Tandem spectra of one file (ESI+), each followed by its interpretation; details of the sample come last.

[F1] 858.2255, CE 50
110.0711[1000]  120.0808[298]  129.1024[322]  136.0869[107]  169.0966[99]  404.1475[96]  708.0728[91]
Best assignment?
Low-mass fragments fit 169.0966 C8H13N2O2+, 136.0869 C7H10N3+, 129.1024 C6H13N2O+, 120.0808 C8H10N+, 110.0711 C5H8N3+. Commonly read as 120.0808 (phenylalanine immonium), 110.0711 (histidine immonium), though other structures fit. The spectrum may be mixed. Elutes at 17.4 min.

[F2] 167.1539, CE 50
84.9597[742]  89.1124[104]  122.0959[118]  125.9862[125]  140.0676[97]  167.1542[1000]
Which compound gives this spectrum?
Reads as inorganic or metal-containing ion. This scan alone may not settle the call. Confidence 0.78. The spectrum may be mixed. Elutes at 17.5 min.

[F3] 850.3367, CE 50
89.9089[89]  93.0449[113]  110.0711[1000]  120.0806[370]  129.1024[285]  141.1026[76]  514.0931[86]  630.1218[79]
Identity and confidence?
Low-mass fragments fit 129.1024 C6H13N2O+, 120.0806 C8H10N+, 110.0711 C5H8N3+, 93.0449 C5H5N2+. Commonly read as 120.0806 (phenylalanine immonium), 110.0711 (histidine immonium), though other structures fit. The spectrum may be mixed. Elutes at 17.4 min.

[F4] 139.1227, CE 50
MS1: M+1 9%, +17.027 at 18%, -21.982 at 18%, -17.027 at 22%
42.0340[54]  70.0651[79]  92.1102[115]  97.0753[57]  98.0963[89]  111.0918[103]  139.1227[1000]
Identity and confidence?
The ion is C8H15N2+. Confidence 1.00. Elutes at 17.4 min.
Assigned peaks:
- 42.0340: C2H4N+ (loss of C6H11N)
- 70.0651: C4H8N+ (loss of C4H7N)
- 97.0753: C5H9N2+ (loss of C3H6)
- 98.0963: C6H12N+ (loss of C2H3N)
- 111.0918: C6H11N2+ (loss of C2H4)
- 139.1227: precursor

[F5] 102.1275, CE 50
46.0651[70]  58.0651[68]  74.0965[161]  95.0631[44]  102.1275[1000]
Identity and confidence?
[M+H]+ of C6H15N, probably Triethylamine, CCN(CC)CC. Likely class: Organonitrogen compounds. Confidence 0.71. Elutes at 17.4 min.
Assigned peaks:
- 46.0651: C2H8N+ (loss of C4H8)
- 58.0651: C3H8N+ (loss of C3H8)
- 74.0965: C4H12N+ (loss of C2H4)
- 102.1275: precursor
Ranked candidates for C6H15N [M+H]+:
- Triethylamine, CCN(CC)CC, p=0.71
- not listed, p=0.29

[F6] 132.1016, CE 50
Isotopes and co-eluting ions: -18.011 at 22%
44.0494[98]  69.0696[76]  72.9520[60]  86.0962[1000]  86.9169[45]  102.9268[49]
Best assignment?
Likely Leucine, CC(C)CC(N)C(=O)O or a close isomer (C6H13NO2, [M+H]+). Likely class: Carboxylic acids and derivatives. Confidence 0.81. Elutes at 17.4 min.
Assigned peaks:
- 44.0494: C2H6N+ (loss of C4H8O2)
- 69.0696: C5H9+ (loss of CH5NO2)
- 86.0962: C5H12N+ (loss of CH2O2)
Ranked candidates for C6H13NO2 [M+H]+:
- Leucine, CC(C)CC(N)C(=O)O, p=0.81
- not listed, p=0.19

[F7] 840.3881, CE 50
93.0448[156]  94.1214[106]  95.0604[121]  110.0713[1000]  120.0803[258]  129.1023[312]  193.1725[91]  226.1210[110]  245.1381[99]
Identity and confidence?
Low-mass fragments fit 129.1023 C6H13N2O+, 120.0803 C8H10N+, 110.0713 C5H8N3+, 95.0604 C5H7N2+, 93.0448 C5H5N2+. Commonly read as 120.0803 (phenylalanine immonium), 110.0713 (histidine immonium), though other structures fit. The spectrum may be mixed. Elutes at 17.5 min.

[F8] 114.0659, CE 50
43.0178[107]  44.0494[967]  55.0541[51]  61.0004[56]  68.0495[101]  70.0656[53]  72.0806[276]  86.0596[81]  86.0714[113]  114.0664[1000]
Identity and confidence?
[M+H]+ of C4H7N3O, probably Creatinine, CN1CC(=O)NC1=N. Likely class: Carboxylic acids and derivatives. Confidence 0.86. Elutes at 17.5 min.
Assigned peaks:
- 43.0178: C2H3O+ (loss of C2H5N3)
- 44.0494: C2H6N+ (loss of C2H2N2O)
- 86.0714: C3H8N3+ (loss of CO)
- 114.0664: precursor
Ranked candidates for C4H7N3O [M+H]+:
- Creatinine, CN1CC(=O)NC1=N, p=0.86
- not listed, p=0.14

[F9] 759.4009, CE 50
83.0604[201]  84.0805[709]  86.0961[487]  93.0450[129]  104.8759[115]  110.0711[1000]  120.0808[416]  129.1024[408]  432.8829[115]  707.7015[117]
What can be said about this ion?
Low-mass fragments fit 129.1024 C6H13N2O+, 120.0808 C8H10N+, 110.0711 C5H8N3+, 93.0450 C5H5N2+, 86.0961 C5H12N+, 84.0805 C5H10N+, 83.0604 C4H7N2+. Commonly read as 120.0808 (phenylalanine immonium), 110.0711 (histidine immonium), 86.0961 (leucine or isoleucine immonium), though other structures fit. Ranked ion formulas (unconfirmed): C35H59N4O14+, score 0.10. The spectrum may be mixed. Elutes at 17.5 min.

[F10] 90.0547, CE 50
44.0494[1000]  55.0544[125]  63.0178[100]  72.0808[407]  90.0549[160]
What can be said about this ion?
C3H8NO2+; most likely C3H7NO2 as [M+H]+. No structure assigned. Confidence 0.85. Elutes at 17.4 min.
Assigned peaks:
- 44.0494: C2H6N+ (loss of CH2O2)
- 90.0549: precursor
Ranked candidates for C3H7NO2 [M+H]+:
- Sarcosine, CNCC(=O)O, p=0.34
- beta-Alanine, NCCC(=O)O, p=0.04
- not listed, p=0.62

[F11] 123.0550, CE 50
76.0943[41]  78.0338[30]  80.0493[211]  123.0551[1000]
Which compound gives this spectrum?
C6H7N2O+; most likely C6H6N2O as [M+H]+. No structure assigned. Confidence 0.90. Elutes at 17.4 min.
Assigned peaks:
- 78.0338: C5H4N+ (loss of CH3NO)
- 80.0493: C5H6N+ (loss of HNCO)
- 123.0551: precursor
Ranked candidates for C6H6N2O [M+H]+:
- Nicotinamide, NC(=O)c1cccnc1, p=0.43
- Isonicotinamide, NC(=O)c1ccncc1, p=0.07
- not listed, p=0.50

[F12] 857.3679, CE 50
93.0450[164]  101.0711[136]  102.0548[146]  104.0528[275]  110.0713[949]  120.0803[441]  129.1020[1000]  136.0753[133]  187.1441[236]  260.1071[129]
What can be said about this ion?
Low-mass fragments fit 136.0753 C8H10NO+, 129.1020 C6H13N2O+, 120.0803 C8H10N+, 110.0713 C5H8N3+, 102.0548 C4H8NO2+, 101.0711 C4H9N2O+, 93.0450 C5H5N2+. Commonly read as 120.0803 (phenylalanine immonium), 110.0713 (histidine immonium), though other structures fit. The spectrum may be mixed. Elutes at 17.4 min.

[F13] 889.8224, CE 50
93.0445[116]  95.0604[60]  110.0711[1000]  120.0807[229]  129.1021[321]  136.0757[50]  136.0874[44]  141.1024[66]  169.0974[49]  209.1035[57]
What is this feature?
Low-mass fragments fit 141.1024 C7H13N2O+, 136.0757 C8H10NO+, 129.1021 C6H13N2O+, 120.0807 C8H10N+, 110.0711 C5H8N3+, 95.0604 C5H7N2+, 93.0445 C5H5N2+. Commonly read as 120.0807 (phenylalanine immonium), 110.0711 (histidine immonium), though other structures fit. The spectrum may be mixed. Elutes at 17.4 min.

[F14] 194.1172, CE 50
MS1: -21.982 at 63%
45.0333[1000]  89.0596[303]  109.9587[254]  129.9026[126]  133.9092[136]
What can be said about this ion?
Low-mass fragments fit 89.0596 C4H9O2+, 45.0333 C2H5O+. Commonly read as 89.0596 (polyethylene glycol unit), though other structures fit. Elutes at 17.4 min.

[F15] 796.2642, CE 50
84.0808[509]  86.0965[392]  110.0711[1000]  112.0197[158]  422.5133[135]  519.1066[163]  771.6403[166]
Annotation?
Low-mass fragments fit 110.0711 C5H8N3+, 86.0965 C5H12N+, 84.0808 C5H10N+. Commonly read as 110.0711 (histidine immonium), 86.0965 (leucine or isoleucine immonium), 84.0808 (lysine or pipecolate immonium), though other structures fit. The spectrum may be mixed. Elutes at 17.5 min.

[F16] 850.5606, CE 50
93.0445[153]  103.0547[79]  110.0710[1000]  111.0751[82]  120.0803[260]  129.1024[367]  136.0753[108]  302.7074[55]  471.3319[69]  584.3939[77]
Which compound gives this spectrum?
Low-mass fragments fit 136.0753 C8H10NO+, 129.1024 C6H13N2O+, 120.0803 C8H10N+, 110.0710 C5H8N3+, 93.0445 C5H5N2+. Commonly read as 120.0803 (phenylalanine immonium), 110.0710 (histidine immonium), though other structures fit. The spectrum may be mixed. Elutes at 17.4 min.

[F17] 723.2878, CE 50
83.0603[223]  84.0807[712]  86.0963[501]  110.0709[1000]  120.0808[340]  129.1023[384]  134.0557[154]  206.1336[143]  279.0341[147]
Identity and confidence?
Low-mass fragments fit 129.1023 C6H13N2O+, 120.0808 C8H10N+, 110.0709 C5H8N3+, 86.0963 C5H12N+, 84.0807 C5H10N+, 83.0603 C4H7N2+. Commonly read as 120.0808 (phenylalanine immonium), 110.0709 (histidine immonium), 86.0963 (leucine or isoleucine immonium), though other structures fit. The spectrum may be mixed. Elutes at 17.4 min.

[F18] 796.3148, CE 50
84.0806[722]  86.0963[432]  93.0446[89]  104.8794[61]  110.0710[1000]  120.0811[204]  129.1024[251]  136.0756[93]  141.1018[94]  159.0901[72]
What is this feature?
Low-mass fragments fit 141.1018 C7H13N2O+, 136.0756 C8H10NO+, 129.1024 C6H13N2O+, 110.0710 C5H8N3+, 93.0446 C5H5N2+, 86.0963 C5H12N+, 84.0806 C5H10N+. Commonly read as 110.0710 (histidine immonium), 86.0963 (leucine or isoleucine immonium), 84.0806 (lysine or pipecolate immonium), though other structures fit. The spectrum may be mixed. Elutes at 17.5 min.

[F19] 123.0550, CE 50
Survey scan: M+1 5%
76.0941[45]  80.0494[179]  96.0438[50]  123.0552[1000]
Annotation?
[M+H]+ of C6H6N2O; best candidate, uncertain: Nicotinamide, NC(=O)c1cccnc1. Confidence 0.60. Elutes at 17.5 min.
Assigned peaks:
- 80.0494: C5H6N+ (loss of HNCO)
- 96.0438: C5H6NO+ (loss of HCN)
- 123.0552: precursor
Ranked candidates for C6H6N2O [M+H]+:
- Nicotinamide, NC(=O)c1cccnc1, p=0.60
- Isonicotinamide, NC(=O)c1ccncc1, p=0.16
- not listed, p=0.24

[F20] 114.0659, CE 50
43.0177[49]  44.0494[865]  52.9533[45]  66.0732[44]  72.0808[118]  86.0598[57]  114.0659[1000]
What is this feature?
[M+H]+ of C4H7N3O, probably Creatinine, CN1CC(=O)NC1=N. Confidence 0.86. Elutes at 17.4 min.
Assigned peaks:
- 43.0177: C2H3O+ (loss of C2H5N3)
- 44.0494: C2H6N+ (loss of C2H2N2O)
- 114.0659: precursor
Ranked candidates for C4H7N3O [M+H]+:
- Creatinine, CN1CC(=O)NC1=N, p=0.86
- not listed, p=0.14

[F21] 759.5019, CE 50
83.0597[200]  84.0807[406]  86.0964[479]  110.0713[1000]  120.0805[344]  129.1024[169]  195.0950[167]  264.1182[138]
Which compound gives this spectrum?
Low-mass fragments fit 129.1024 C6H13N2O+, 120.0805 C8H10N+, 110.0713 C5H8N3+, 86.0964 C5H12N+, 84.0807 C5H10N+. Commonly read as 120.0805 (phenylalanine immonium), 110.0713 (histidine immonium), 86.0964 (leucine or isoleucine immonium), though other structures fit. Elutes at 17.5 min.

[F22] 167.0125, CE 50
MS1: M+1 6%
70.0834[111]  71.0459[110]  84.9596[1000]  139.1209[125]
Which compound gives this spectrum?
Reads as inorganic or metal-containing ion. This scan alone may not settle the call. Confidence 0.78. Elutes at 17.5 min.

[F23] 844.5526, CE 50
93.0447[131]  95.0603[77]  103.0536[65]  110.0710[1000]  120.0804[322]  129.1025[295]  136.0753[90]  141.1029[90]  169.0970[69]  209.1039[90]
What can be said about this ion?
Low-mass fragments fit 169.0970 C8H13N2O2+, 136.0753 C8H10NO+, 129.1025 C6H13N2O+, 120.0804 C8H10N+, 110.0710 C5H8N3+, 95.0603 C5H7N2+, 93.0447 C5H5N2+. Commonly read as 120.0804 (phenylalanine immonium), 110.0710 (histidine immonium), though other structures fit. The spectrum may be mixed. Elutes at 17.4 min.

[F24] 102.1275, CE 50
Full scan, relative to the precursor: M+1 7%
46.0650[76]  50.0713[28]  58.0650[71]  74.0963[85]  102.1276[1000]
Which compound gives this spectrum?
[M+H]+ of C6H15N, probably Triethylamine, CCN(CC)CC. Confidence 0.71. Elutes at 17.5 min.
Assigned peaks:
- 46.0650: C2H8N+ (loss of C4H8)
- 58.0650: C3H8N+ (loss of C3H8)
- 74.0963: C4H12N+ (loss of C2H4)
- 102.1276: precursor
Ranked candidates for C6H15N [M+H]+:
- Triethylamine, CCN(CC)CC, p=0.71
- not listed, p=0.29

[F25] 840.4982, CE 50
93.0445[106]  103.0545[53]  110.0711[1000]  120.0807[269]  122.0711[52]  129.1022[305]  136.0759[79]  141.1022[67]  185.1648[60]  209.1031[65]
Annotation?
Low-mass fragments fit 141.1022 C7H13N2O+, 136.0759 C8H10NO+, 129.1022 C6H13N2O+, 122.0711 C6H8N3+, 120.0807 C8H10N+, 110.0711 C5H8N3+, 103.0545 C8H7+, 93.0445 C5H5N2+. Commonly read as 120.0807 (phenylalanine immonium), 110.0711 (histidine immonium), though other structures fit. The spectrum may be mixed. Elutes at 17.4 min.

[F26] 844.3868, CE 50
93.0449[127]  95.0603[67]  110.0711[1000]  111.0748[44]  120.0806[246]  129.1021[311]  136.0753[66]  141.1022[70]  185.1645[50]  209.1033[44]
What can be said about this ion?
Low-mass fragments fit 141.1022 C7H13N2O+, 136.0753 C8H10NO+, 129.1021 C6H13N2O+, 120.0806 C8H10N+, 110.0711 C5H8N3+, 95.0603 C5H7N2+, 93.0449 C5H5N2+. Commonly read as 120.0806 (phenylalanine immonium), 110.0711 (histidine immonium), though other structures fit. The spectrum may be mixed. Elutes at 17.4 min.

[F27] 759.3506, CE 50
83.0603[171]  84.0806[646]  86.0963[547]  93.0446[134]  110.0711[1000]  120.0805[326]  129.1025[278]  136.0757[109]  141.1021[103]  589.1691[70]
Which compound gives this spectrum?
Ranked ion formulas (unconfirmed): C42H56N4O3PS2+, score 0.50; C29H56N6O15P+, score 0.09. If right, neutral C42H55N4O3PS2, [M+H]+. Under C42H56N4O3PS2+: fragment formulas: 120.0805 C8H10N+, 110.0711 C5H8N3+, 93.0446 C5H5N2+, 86.0963 C5H12N+, 84.0806 C5H10N+, 83.0603 C4H7N2+. The spectrum may be mixed. Elutes at 17.4 min.

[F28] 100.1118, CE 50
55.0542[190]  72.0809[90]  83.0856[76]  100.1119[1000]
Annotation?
C6H14N+; most likely C6H13N as [M+H]+. No structure assigned. Likely class: Organonitrogen compounds. Confidence 0.88. The spectrum may be mixed. Elutes at 17.5 min.
Assigned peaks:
- 55.0542: C4H7+ (loss of C2H7N)
- 72.0809: C4H10N+ (loss of C2H4)
- 83.0856: C6H11+ (loss of NH3)
- 100.1119: precursor
Ranked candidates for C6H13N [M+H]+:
- Cyclohexylamine, NC1CCCCC1, p=0.12
- 2,2,3,3-tetramethylaziridine, CC1(C)NC1(C)C, p=0.04
- not listed, p=0.84

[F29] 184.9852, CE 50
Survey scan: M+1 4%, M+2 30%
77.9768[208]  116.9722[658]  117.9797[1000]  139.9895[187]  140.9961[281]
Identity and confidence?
Reads as inorganic or metal-containing ion. Confidence 0.65. Elutes at 17.5 min.

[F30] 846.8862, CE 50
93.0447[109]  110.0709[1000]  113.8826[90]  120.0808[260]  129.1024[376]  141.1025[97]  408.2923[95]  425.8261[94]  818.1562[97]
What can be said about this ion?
Low-mass fragments fit 141.1025 C7H13N2O+, 129.1024 C6H13N2O+, 120.0808 C8H10N+, 110.0709 C5H8N3+, 93.0447 C5H5N2+. Commonly read as 120.0808 (phenylalanine immonium), 110.0709 (histidine immonium), though other structures fit. The spectrum may be mixed. Elutes at 17.5 min.

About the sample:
Acquired on: Thermo Orbitrap Exploris 240
Sample: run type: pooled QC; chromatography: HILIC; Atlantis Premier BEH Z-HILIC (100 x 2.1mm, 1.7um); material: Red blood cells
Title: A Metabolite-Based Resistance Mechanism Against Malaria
